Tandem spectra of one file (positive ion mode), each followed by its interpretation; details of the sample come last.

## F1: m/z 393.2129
86.0971 9999 [C5H12N+] | 200.1396 7133 [C9H18N3O2+]
70.0658 3288 [C4H8N+] | 183.1129 2817 [C9H15N2O2+]
155.1178 1623 [C8H15N2O+] | 228.1346 1529 [C10H18N3O3+]
263.1395 1421 [C14H19N2O3+] | 120.0810 1262 [C8H10N+]
141.1024 1122 [C7H13N2O+] | 166.0861 1117 [C9H12NO2+]
72.0816 988 [C4H10N+] | 129.1030 960 [C6H13N2O+]
201.1435 928 | 80.0136 820 [C4H2NO+]
136.0765 791 [C8H10NO+] | 56.0504 752 [C3H6N+]
325.7757 734 | 55.8982 659
95.9195 608
Annotation: C19H29N4O5+; most likely C19H28N4O5 as [M+H]+. No structure assigned. Class: Polypeptides. This scan alone may not settle the call. RT 2.9 min.

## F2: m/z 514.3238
187.1079 9999 [C8H15N2O3+] | 86.0971 5932 [C5H12N+]
70.0659 4917 [C4H8N+] | 197.1294 1172 [C10H17N2O2+]
188.1106 653 | 156.0768 643 [C6H10N3O2+]
229.1547 600 [C11H21N2O3+] | 215.1394 489 [C10H19N2O3+]
120.0813 437 [C8H10N+] | 300.1923 436 [C14H26N3O4+]
310.2112 424
Annotation: Best ion formula, uncertain: C24H44N5O7+. RT 2.9 min.

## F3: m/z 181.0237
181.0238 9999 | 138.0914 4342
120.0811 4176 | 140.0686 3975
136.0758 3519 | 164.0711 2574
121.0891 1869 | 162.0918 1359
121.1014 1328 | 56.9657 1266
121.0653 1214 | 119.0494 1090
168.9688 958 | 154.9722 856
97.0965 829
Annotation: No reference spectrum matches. No confident formula. RT 3.0 min.

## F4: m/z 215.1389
70.0659 9999 [C4H8N+] | 56.9657 4650
157.0262 2551 | 215.1405 1650 [C10H19N2O3+ precursor]
86.0972 1243 [C5H12N+] | 211.0278 1116
169.0181 790 | 187.0276 585
187.1462 579 | 72.0814 565 [C4H10N+]
193.0164 500 | 116.0711 411 [C5H10NO2+ (loss of C5H9NO)]
Annotation: C10H19N2O3+; most likely C10H18N2O3 as [M+H]+. No structure assigned. This scan alone may not settle the call. RT 3.0 min.
Chance of each structure for C10H18N2O3 [M+H]+: CC(C)CC1NC(=O)C(C(C)O)NC1=O 0.11 | 3-butan-2-yl-6-(1-hydroxyethyl)piperazine-2,5-dione, CCC(C)C1NC(=O)C(C(C)O)NC1=O (in silico) 0.05 | something else 0.84

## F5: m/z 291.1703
166.0864 9999 [C9H12NO2+] | 161.0742 1039
168.1017 503 [C9H14NO2+] | 167.0899 495
274.1188 477 | 228.1138 438
Annotation: Best ion formula, uncertain: C16H23N2O3+. RT 3.0 min.
Chance of each structure for C16H22N2O3 [M+H]+: 3-[N-(cyclohexylcarbamoyl)anilino]propanoic acid, O=C(O)CCN(C(=O)NC1CCCCC1)c1ccccc1 0.07 | 3-[N-(cyclopentylmethylcarbamoyl)anilino]propanoic acid, O=C(O)CCN(C(=O)NCC1CCCC1)c1ccccc1 0.04 | something else 0.89

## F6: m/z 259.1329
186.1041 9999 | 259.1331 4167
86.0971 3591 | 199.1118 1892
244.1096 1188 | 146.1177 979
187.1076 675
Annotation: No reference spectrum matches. No confident formula. Mass differences fit C2H4O2 to 199.1118. Fragments with one fitting formula: 86.0971 C5H12N+. Often a marker: 86.0971 (leucine or isoleucine immonium); isomers are possible. RT 3.1 min.

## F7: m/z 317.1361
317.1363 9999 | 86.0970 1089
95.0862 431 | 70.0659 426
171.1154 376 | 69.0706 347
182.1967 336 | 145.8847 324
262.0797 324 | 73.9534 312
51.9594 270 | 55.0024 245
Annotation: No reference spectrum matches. No confident formula. Fragments with one fitting formula: 95.0862 C7H11+, 86.0970 C5H12N+, 70.0659 C4H8N+, 69.0706 C5H9+. Often a marker: 86.0970 (leucine or isoleucine immonium), 70.0659 (proline immonium); isomers are possible. RT 3.1 min.

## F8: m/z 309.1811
126.0916 9999 [C7H12NO+] | 291.1702 4668 [C16H23N2O3+ (loss of H2O)]
83.0862 4028 [C6H11+] | 166.0865 3208 [C9H12NO2+]
55.0551 1609 [C4H7+] | 309.1813 824 [C16H25N2O4+ precursor]
71.0863 587 [C5H11+] | 139.0503 572 [C6H7N2O2+]
292.1739 411
Annotation: Best ion formula, uncertain: C16H25N2O4+. The call may need more than this one scan. RT 3.1 min.

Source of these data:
Organism: Rattus norvegicus
Acquired on: Q Exactive
Sample metadata: extract: methanol-water methanol-water (1:1); sleep: sleep deprivation; strain: Sprague Dawley; material: feces; latitude and longitude as deposited: 42.06 N, 87.67 W; treatment: prebiotic diet (GOS and polydextrose); time: time point 4; method: C18 reverse phase, positive mode, Q Exactive
Dataset: ONR Primary - Stool and Plasma
Accession: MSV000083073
